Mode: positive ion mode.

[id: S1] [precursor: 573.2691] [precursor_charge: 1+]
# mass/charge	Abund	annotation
43.0173	5	C2H3O+
43.0537	5	C3H7+
55.0539	53	C4H7+
57.0696	43	C4H9+
67.0531	3
83.0489	100	C5H7O+ from *C(=O)C(C)=CC
83.0924	3
84.0518	3
107.0488	2
109.0997	2
127.1110	12	C8H15O+ from *C(=O)CCCCCCC
133.0645	2
137.0589	2
191.0697	11	C11H11O3+
235.0609	3
237.1461	29
238.1477	3
261.1083	3
285.1105	2
473.2151	5
$$$$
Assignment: Likely Neohelmanthicin B, CC=C(C)C(=O)OC(c1cc(OC)c2c(c1)OCO2)C(C)OC(=O)C(C)(O)C(C)OC(=O)CCCCCCC (C29H42O10, [M+Na]+). (p = 0.76). tR 282 s.
Possible structures for C29H42O10 [M+Na]+ (probability): Neohelmanthicin B, CC=C(C)C(=O)OC(c1cc(OC)c2c(c1)OCO2)C(C)OC(=O)C(C)(O)C(C)OC(=O)CCCCCCC 76%; not listed 24%

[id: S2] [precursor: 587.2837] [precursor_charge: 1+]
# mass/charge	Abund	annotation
53.0378	4
55.0535	29	C4H7+
57.0698	8	C4H9+
58.0737	4
71.0481	3
81.0692	21	C6H9+
83.0493	100	C5H7O+
83.0843	9	C6H11+
90.0640	4
123.1164	44	C9H15+
139.0374	2
141.1289	3
161.0607	4
177.0901	4	C11H13O2+
191.0688	3
206.1257	4
209.0810	14	C11H13O4+
242.2847	3
251.1623	20
252.1676	3
254.1164	2
315.1586	2
487.2275	7	C25H36NaO8+
$$$$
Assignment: Tentative composition C30H44NaO10+. (p = 0.89). tR 282 s.

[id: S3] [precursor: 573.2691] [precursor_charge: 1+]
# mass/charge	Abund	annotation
55.0534	4	C4H7+
83.0486	39	C5H7O+ from *C(=O)C(C)=CC
127.1104	7	C8H15O+ from *C(=O)CCCCCCC
209.0796	3
215.0664	3
237.1456	100	C12H22NaO3+
237.2221	3
238.1503	3
261.1108	3
265.1382	2
283.1520	10
291.1221	16	C16H19O5+ from *C(C)C(OC(=O)C(C)=CC)c1cc(OC)c2c(c1)OCO2
473.2153	34
573.2675	21	precursor
$$$$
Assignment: Likely Neohelmanthicin B, CC=C(C)C(=O)OC(c1cc(OC)c2c(c1)OCO2)C(C)OC(=O)C(C)(O)C(C)OC(=O)CCCCCCC (C29H42O10, [M+Na]+). Likely class: Benzodioxoles. (p = 0.71). tR 285 s.
Possible structures for C29H42O10 [M+Na]+ (probability): Neohelmanthicin B, CC=C(C)C(=O)OC(c1cc(OC)c2c(c1)OCO2)C(C)OC(=O)C(C)(O)C(C)OC(=O)CCCCCCC 71%; not listed 29%

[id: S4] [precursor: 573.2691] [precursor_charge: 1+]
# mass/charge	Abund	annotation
43.0165	8
55.0532	100	C4H7+
57.0696	86	C4H9+
59.0501	7	C3H7O+
83.0486	97	C5H7O+ from *C(=O)C(C)=CC
83.0969	3
93.0682	3
108.0583	9
109.0994	4
127.1103	27	C8H15O+ from *C(=O)CCCCCCC
128.1236	2
147.0428	6	C9H7O2+
153.0537	6	C8H9O3+ from *c1cc(OC)c2c(c1)OCO2
160.9756	9
160.9974	2
177.0546	9	C10H9O3+
179.0690	5	C10H11O3+
209.0780	9	C9H14NaO4+
228.1293	4
235.0230	3
237.1467	26
243.1538	2
249.1621	8
249.1793	2
263.0917	3
473.2123	9
473.2658	3
481.2838	6
555.4995	3
$$$$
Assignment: Likely Neohelmanthicin B, CC=C(C)C(=O)OC(c1cc(OC)c2c(c1)OCO2)C(C)OC(=O)C(C)(O)C(C)OC(=O)CCCCCCC (C29H42O10, [M+Na]+). (p = 0.75). tR 285 s.
Possible structures for C29H42O10 [M+Na]+ (probability): Neohelmanthicin B, CC=C(C)C(=O)OC(c1cc(OC)c2c(c1)OCO2)C(C)OC(=O)C(C)(O)C(C)OC(=O)CCCCCCC 75%; not listed 25%

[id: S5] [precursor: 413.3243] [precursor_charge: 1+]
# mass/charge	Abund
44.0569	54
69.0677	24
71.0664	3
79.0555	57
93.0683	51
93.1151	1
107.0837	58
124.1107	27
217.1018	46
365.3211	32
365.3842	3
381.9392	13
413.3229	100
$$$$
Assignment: Tentative composition C22H46NaO5+. This scan alone may not settle the call. tR 286 s.

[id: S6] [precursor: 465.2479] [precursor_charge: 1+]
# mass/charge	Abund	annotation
43.0534	2
71.0848	7	C5H11+
79.0523	3
81.0689	7	C6H9+
83.0866	3
123.1162	6	C9H15+
141.1272	56	C9H17O+
142.1286	2
191.0671	3
205.0886	3
209.0803	4
219.0975	3
229.1793	100	C13H25O3+
229.2365	3
229.2542	2
230.1818	8
247.0987	5
257.0980	2
257.1748	33	C14H25O4+
261.1084	4
279.1207	9	C15H19O5+
289.1051	5	C16H17O5+
298.9801	3
307.1158	6	C16H19O6+
377.2886	3
447.2371	23	C25H35O7+ (loss of H2O)
447.2823	4
448.2397	2
465.2454	11	precursor
$$$$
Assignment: Tentative composition C25H37O8+. This scan alone may not settle the call. (p = 0.77). tR 287 s.

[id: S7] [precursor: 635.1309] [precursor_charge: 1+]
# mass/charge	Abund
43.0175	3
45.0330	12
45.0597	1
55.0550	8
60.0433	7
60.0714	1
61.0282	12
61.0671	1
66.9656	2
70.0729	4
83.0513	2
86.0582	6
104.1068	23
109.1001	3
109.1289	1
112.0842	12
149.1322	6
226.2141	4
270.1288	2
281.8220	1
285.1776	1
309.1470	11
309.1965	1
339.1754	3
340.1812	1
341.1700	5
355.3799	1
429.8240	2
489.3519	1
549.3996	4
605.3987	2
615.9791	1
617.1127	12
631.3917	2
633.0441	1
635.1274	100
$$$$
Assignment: Small ions: 149.1322 C11H17+, 104.1068 C5H14NO+, 61.0282 C2H5O2+, 60.0433 C2H6NO+, 55.0550 C4H7+, 45.0330 C2H5O+, 43.0175 C2H3O+. No confident formula. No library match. tR 289 s.

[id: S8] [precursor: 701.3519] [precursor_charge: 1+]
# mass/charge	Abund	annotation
83.0485	3	C5H7O+
143.0844	1	C11H11+
185.0953	2	C13H13O+
189.0906	3	C12H13O2+
193.0608	2	C12H10NaO+
231.0991	2	C12H16NaO3+
233.1118	2
235.0948	1
237.0895	2
238.0944	1
259.0989	2
271.1312	1
277.1071	2	C15H17O5+
281.0762	2	C15H14NaO4+
293.1127	1	C17H18NaO3+
321.1327	1	C17H21O6+
337.1759	2	C20H26NaO3+
341.1330	2
347.1493	1	C19H23O6+
353.1721	1
365.1601	1	C19H25O7+
365.2091	4
369.1310	3
387.1418	5
401.1332	2
409.2354	3
415.1768	1
453.2227	1
469.1821	5	C24H30NaO8+
497.2122	2	C26H34NaO8+
497.2904	2	C30H41O6+
541.2773	21
576.5319	1
601.2969	9
641.3300	17
701.3520	100	precursor
$$$$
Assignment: Ion C36H54NaO12+, likely [M+Na]+ of C36H54O12; structure open. (p = 0.88). tR 290 s.
Possible structures for C36H54O12 [M+Na]+ (probability): CC=C(C)C(=O)OC1C(C)=C2C(C1OC(=O)CCCCCCCCC)C(C)(OC(C)=O)CC(OC(=O)CCC)C1(O)C2OC(=O)C1(C)O (in silico) 11%; CC=C(C)C(=O)OC1C(C)=C2C(C1OC(=O)CCCCCCC)C(C)(OC(=O)CCC)CC(OC(=O)CCC)C1(O)C2OC(=O)C1(C)O 9%; CC=C(C)C(=O)OC1C(C)=C2C(C1OC(=O)CCCCC(C)CC)C(C)(OC(C)=O)CC(OC(=O)C(C)CC)C1(O)C2OC(=O)C1(C)O 6%; not listed 74%

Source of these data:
Species: Thapsia garganica
Preparation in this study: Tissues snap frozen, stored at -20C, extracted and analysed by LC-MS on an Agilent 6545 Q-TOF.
Study: Thapsia Chemical Defense
